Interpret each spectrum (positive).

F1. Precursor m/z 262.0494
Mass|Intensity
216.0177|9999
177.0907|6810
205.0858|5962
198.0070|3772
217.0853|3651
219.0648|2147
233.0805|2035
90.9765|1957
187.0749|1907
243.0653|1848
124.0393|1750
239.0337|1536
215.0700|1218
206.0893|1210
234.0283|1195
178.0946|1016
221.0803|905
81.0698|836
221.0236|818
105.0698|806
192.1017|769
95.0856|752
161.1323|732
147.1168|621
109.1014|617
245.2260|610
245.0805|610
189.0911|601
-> Likely calcium adduct ion: CaC7H15N4O2Cl+. Retention 4.2 min.

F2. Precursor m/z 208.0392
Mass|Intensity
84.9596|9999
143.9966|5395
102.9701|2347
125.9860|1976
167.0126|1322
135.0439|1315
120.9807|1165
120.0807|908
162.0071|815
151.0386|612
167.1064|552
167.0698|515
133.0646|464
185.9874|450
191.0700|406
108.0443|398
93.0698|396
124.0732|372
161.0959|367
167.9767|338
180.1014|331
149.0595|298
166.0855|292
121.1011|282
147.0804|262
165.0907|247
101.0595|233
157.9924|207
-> Likely calcium adduct ion: CaC7H10N3O2+. Retention 4.2 min.

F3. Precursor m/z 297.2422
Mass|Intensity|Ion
256.2634|9999|
81.0698|8876|C6H9+
95.0854|8832|C7H11+
99.0804|8168|C6H11O+
279.2313|7958|C18H31O2+ (loss of H2O)
71.0855|7817|C5H11+
232.9280|5688|
67.0543|5444|C5H7+
109.1010|5385|C8H13+
250.9386|4375|
69.0700|4199|C5H9+
107.0854|4172|C8H11+
97.1011|3620|C7H13+
121.1010|3593|C9H13+
93.0698|3581|C7H9+
83.0854|3149|C6H11+
147.1168|3132|C11H15+
57.0701|3100|C4H9+
135.1169|3073|C10H15+
261.2219|2927|C18H29O+ (loss of 2 H2O)
125.0958|2531|C8H13O+
183.1374|2295|C11H19O2+
123.1169|2224|C9H15+
153.1275|2171|C10H17O+
79.0541|2124|C6H7+
243.2102|1920|C18H27+ (loss of 3 H2O)
163.1479|1804|C12H19+
169.1221|1767|C10H17O2+
-> Composition C18H33O3+; not identified further. Retention 4.2 min.

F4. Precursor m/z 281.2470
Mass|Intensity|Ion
226.9509|9999|
97.1011|7904|C7H13+
69.0699|7895|C5H9+
83.0854|7734|C6H11+
95.0854|6918|C7H11+
81.0699|6293|C6H9+
212.9717|6279|
240.9663|6049|
109.1012|4914|C8H13+
258.0919|4531|
245.2262|4489|C18H29+ (loss of 2 H2O)
55.0545|3654|C4H7+
67.0543|3481|C5H7+
111.1166|3357|C8H15+
263.2363|3327|C18H31O+ (loss of H2O)
57.0701|3159|C4H9+
133.1010|3122|C10H13+
245.0803|2876|
93.0698|2685|C7H9+
135.1168|2678|C10H15+
107.0854|2632|C8H11+
230.9822|2627|
147.1168|2427|C11H15+
71.0855|2275|C5H11+
149.1321|2272|C11H17+
161.1324|2269|
123.1167|2231|C9H15+
119.0855|2208|C9H11+
-> Composition C18H33O2+; not identified further. Retention 4.2 min.

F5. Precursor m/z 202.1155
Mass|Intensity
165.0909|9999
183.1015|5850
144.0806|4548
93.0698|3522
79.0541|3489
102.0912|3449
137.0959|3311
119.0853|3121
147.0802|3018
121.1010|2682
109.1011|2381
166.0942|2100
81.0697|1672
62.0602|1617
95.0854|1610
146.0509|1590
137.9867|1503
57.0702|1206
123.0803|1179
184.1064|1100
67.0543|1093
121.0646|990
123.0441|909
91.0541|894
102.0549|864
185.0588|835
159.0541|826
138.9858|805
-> C10H17O4+; most likely C10H16O4 as [M+H]+. No structure assigned. The selected precursor is its M+1 isotope peak. Retention 4.2 min.

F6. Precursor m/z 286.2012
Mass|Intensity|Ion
113.0596|9999|C6H9O2+
165.0547|1117|
69.0334|607|C4H5O+
269.0805|479|
81.0699|234|
245.1273|234|
109.1010|217|
-> Best ion formula, uncertain: C15H28NO4+. Retention 4.3 min.

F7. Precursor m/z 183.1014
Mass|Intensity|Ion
183.1014|9999|C10H15O3+ precursor
139.0752|1420|C8H11O2+ (loss of C2H4O)
123.0439|1401|C7H7O2+ (loss of C3H8O)
125.0596|1260|C7H9O2+ (loss of C3H6O)
165.0908|1195|C10H13O2+ (loss of H2O)
111.0440|996|C6H7O2+ (loss of C4H8O)
167.0701|878|C9H11O3+ (loss of CH4)
141.0544|829|C7H9O3+ (loss of C3H6)
113.9636|647|
123.0802|401|C8H11O+ (loss of C2H4O2)
93.0698|367|C7H9+ (loss of C3H6O3)
55.0545|357|C4H7+
95.0490|330|C6H7O+ (loss of C4H8O2)
166.0850|329|
95.0854|328|C7H11+ (loss of C3H4O3)
97.0647|308|C6H9O+ (loss of C4H6O2)
119.0854|307|C9H11+ (loss of CH2O2 + H2O)
67.0543|305|C5H7+
131.9741|294|
83.0490|292|C5H7O+
137.0960|287|C9H13O+ (loss of CH2O2)
147.0804|210|C10H11O+ (loss of 2 H2O)
159.9691|207|
109.1010|193|C8H13+ (loss of C2H2O3)
157.0859|188|C8H13O3+ (loss of C2H2)
121.0646|183|C8H9O+ (loss of C2H6O2)
142.0494|173|
142.0862|171|
-> C10H15O3+; most likely C10H14O3 as [M+H]+. No structure assigned. Retention 4.3 min.

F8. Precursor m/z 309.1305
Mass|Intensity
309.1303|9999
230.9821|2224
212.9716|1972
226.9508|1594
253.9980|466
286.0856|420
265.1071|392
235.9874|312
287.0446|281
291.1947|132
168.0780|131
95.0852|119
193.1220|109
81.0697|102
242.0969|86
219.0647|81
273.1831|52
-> Best ion formula, uncertain: C14H22NaO6+. A better scan would help confirm this. Retention 4.3 min.

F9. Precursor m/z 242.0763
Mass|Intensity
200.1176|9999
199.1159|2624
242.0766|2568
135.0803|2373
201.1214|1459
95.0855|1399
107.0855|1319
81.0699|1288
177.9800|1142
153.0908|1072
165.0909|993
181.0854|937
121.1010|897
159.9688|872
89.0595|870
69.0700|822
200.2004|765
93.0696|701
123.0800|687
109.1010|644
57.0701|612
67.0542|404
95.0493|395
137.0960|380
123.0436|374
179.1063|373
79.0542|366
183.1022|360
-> Low-mass fragments fit 89.0595 C4H9O2+, 57.0701 C4H9+. No confident formula. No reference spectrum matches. Retention 4.3 min.

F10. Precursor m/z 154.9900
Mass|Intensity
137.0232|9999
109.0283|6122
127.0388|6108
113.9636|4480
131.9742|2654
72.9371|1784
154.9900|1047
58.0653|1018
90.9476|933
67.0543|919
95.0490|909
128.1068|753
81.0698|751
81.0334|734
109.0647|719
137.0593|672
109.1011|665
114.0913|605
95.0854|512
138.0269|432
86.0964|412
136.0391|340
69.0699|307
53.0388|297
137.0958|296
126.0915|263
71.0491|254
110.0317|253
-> Likely iron adduct ion: FeC4H7N2O+. A better scan would help confirm this. Retention 4.3 min.

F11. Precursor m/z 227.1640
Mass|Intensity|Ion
209.1533|9999|C13H21O2+ (loss of H2O)
167.0700|2043|
209.1171|1133|
163.9400|986|
181.9506|787|
186.9560|709|
210.1569|639|
90.9765|638|
153.0907|497|C9H13O2+ (loss of C4H10O)
146.9611|457|
185.0994|446|
128.9507|426|
227.1639|417|C13H23O3+ precursor
100.1118|387|
183.0651|371|
163.1116|364|
57.0700|355|
191.1065|335|
95.0855|323|
167.1063|311|
81.0699|270|
135.1170|267|
139.0750|257|
107.0853|252|
121.1010|245|
69.0698|242|
181.1207|240|
139.0390|227|
-> C13H23O3+; most likely C13H22O3 as [M+H]+. No structure assigned. Retention 4.4 min.

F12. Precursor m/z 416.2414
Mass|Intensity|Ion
58.0653|9999|C3H8N+
312.1703|4631|
134.0961|4502|C9H12N+
256.1815|3381|C18H24O+•
143.0822|3332|
119.0855|1432|C9H11+
217.0973|1387|
171.1496|1213|
271.2063|1180|
102.0550|1171|C4H8NO2+
152.0343|876|C7H6NO3+
120.0653|832|C4H10NO3+
115.0865|769|
238.1529|746|
397.8390|745|
105.0695|741|C8H9+
335.9830|722|
214.1077|709|C10H16NO4+
229.1951|698|C17H25+
189.1021|697|
269.1909|683|
330.1756|680|
297.1856|678|C20H25O2+
133.1010|669|C10H13+
398.2660|665|
121.1015|646|C9H13+
164.8199|644|
313.1723|644|
-> Composition C24H34NO5+; not identified further. A better scan would help confirm this. Retention 4.4 min.

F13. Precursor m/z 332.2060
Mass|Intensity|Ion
291.0639|9999|
286.0579|9622|
268.0481|7336|
149.0597|5851|C9H9O2+
109.1012|4587|C8H13+
95.0490|3400|C6H7O+
95.0855|3199|C7H11+
113.0594|2850|C6H9O2+
123.0438|2834|C7H7O2+
135.1167|2681|C10H15+
121.1011|2600|C9H13+
313.2141|2423|
69.0698|2239|C5H9+
81.0698|2223|C6H9+
107.0853|2168|C8H11+
295.2046|2146|
141.0541|2130|C7H9O3+
163.1476|2042|C12H19+
188.0551|1974|C7H10NO5+
309.0728|1912|
189.1637|1139|C14H21+
287.0593|1137|
289.0504|1066|
67.0543|1052|C5H7+
304.1895|1047|
152.0342|1024|C7H6NO3+
191.1791|970|C14H23+
292.0637|966|
-> C16H30NO6+; most likely C16H26O6 as [M+NH4]+. No structure assigned. A better scan would help confirm this. Retention 4.4 min.

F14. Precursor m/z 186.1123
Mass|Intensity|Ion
81.0698|9999|C6H9+
121.1011|9213|
57.0701|5917|C4H9+
102.0912|5458|C5H12NO+ (loss of C4H4O2)
167.1064|5307|
102.0549|4707|C4H8NO2+ (loss of C5H8O)
85.0283|3142|C4H5O2+
67.0543|2905|C5H7+
123.1166|2824|
93.0698|2490|C7H9+ (loss of C2H7NO3)
149.0959|1944|
79.0542|1922|C6H7+
122.1044|1720|
125.0596|1356|C7H9O2+ (loss of C2H7NO)
168.1100|1283|
82.0731|1222|
95.0854|1147|C7H11+ (loss of C2H5NO3)
123.0803|1071|C8H11O+ (loss of CH5NO2)
140.0787|801|
139.1116|771|
85.0646|765|C5H9O+
126.0629|743|
70.0652|607|C4H8N+
97.0647|592|C6H9O+ (loss of C3H7NO2)
168.0740|568|
88.0214|556|
131.0853|517|
150.0993|499|
-> C9H16NO3+; most likely C9H15NO3 as [M+H]+. No structure assigned. A better scan would help confirm this. Retention 4.4 min.
Structure candidates for C9H15NO3 [M+H]+, most likely first: CC(=O)CC(=O)NC(=O)CC(C)C (in silico) (0.06); 2-methyl-N-(3-oxobutanoyl)butanamide, CCC(C)C(=O)NC(=O)CC(C)=O (0.05); N-(3-oxobutanoyl)pentanamide, CCCCC(=O)NC(=O)CC(C)=O (0.04); not listed (0.85)

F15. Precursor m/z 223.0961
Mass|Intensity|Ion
181.0857|9999|C10H13O3+ (loss of C2H2O)
223.0959|9262|C12H15O4+ precursor
183.1014|9208|
159.9690|6044|
205.0855|4228|C12H13O3+ (loss of H2O)
113.9636|4082|
141.9584|3889|
111.0440|3833|C6H7O2+
149.0596|2334|C9H9O2+ (loss of C3H6O2)
149.0232|2308|C8H5O3+ (loss of C4H10O)
182.9850|2051|
131.9740|1883|
145.0647|1603|C10H9O+ (loss of C2H6O3)
200.9721|1599|
155.9746|1465|
119.0490|1418|C8H7O+
135.0803|1406|C9H11O+ (loss of C3H4O3)
178.1222|1368|
135.0441|1354|C8H7O2+ (loss of C4H8O2)
58.0654|1167|
163.0751|994|C10H11O2+ (loss of C2H4O2)
177.9561|964|
93.0698|922|C7H9+
95.0856|890|C7H11+
187.0749|882|C12H11O2+ (loss of 2 H2O)
177.0910|835|C11H13O2+ (loss of CH2O2)
180.1015|812|
117.0698|800|C9H9+
-> C12H15O4+; most likely C12H14O4 as [M+H]+. No structure assigned. Retention 4.4 min.

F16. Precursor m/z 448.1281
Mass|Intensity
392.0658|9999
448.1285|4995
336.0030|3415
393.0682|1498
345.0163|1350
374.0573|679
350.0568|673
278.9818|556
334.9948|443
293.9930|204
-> Reads as metal adduct ion. Retention 4.4 min.

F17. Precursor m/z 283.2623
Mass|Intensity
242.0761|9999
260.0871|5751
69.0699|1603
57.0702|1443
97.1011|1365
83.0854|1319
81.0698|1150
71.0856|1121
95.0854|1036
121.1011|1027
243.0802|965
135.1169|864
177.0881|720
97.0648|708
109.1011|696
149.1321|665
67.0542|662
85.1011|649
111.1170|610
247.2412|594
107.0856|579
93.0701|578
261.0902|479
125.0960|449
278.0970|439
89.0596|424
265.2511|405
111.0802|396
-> Composition C18H35O2+; not identified further. Some main peaks are unassigned, so the spectrum may be mixed. Retention 4.4 min.

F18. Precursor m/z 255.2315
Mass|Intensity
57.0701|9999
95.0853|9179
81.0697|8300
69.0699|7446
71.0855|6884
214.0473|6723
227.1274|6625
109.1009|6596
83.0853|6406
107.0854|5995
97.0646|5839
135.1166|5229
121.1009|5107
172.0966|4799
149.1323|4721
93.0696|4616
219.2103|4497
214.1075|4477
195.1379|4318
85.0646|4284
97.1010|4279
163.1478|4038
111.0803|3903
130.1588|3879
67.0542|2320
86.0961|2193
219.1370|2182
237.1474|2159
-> Losses from the precursor: 2 H2O to 219.2103. Low-mass fragments fit 111.0803 C7H11O+, 109.1009 C8H13+, 97.1010 C7H13+, 97.0646 C6H9O+, 95.0853 C7H11+, 85.0646 C5H9O+, 83.0853 C6H11+, 81.0697 C6H9+, 71.0855 C5H11+, 69.0699 C5H9+, 67.0542 C5H7+, 57.0701 C4H9+. No confident formula. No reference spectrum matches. Retention 4.5 min.

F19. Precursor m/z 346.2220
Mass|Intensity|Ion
135.0803|9999|C9H11O+
89.0596|5663|C4H9O2+
179.1064|4406|C11H15O2+
329.1944|3750|C17H29O6+ (loss of NH3)
133.0858|3593|C6H13O3+
107.0854|1534|C8H11+
109.1010|1368|C8H13+
95.0490|1355|C6H7O+
123.0438|1282|C7H7O2+
223.1319|1168|
161.0957|761|C11H13O+
136.0840|653|
189.1642|622|C14H21+
155.0699|606|C8H11O3+
147.1164|577|C11H15+
177.1122|566|C8H17O4+
95.0855|507|C7H11+
121.1009|463|C9H13+
187.1478|442|C14H19+
105.0699|432|C8H9+
81.0699|428|C6H9+
133.0646|411|C9H9O+
330.1990|380|
145.1006|369|
135.1167|361|
93.0698|361|
141.0548|350|
119.0855|324|
-> [M+NH4]+ of C17H28O6; a weak lead is Cc1ccc(OCCOCCOCCOCCOCCO)cc1 or something close to it. Retention 4.5 min.
Structure candidates for C17H28O6 [M+NH4]+, most likely first: Cc1ccc(OCCOCCOCCOCCOCCO)cc1 (0.33); Cc1cccc(OCCOCCOCCOCCOCCO)c1 (in silico) (0.04); Cc1ccccc1OCCOCCOCCOCCOCCO (in silico) (0.03); not listed (0.60)

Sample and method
Instrument: Q Exactive
Run type: blank
Method: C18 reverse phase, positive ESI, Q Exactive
Project: Chemical and Genetic Fungal Diversity
MassIVE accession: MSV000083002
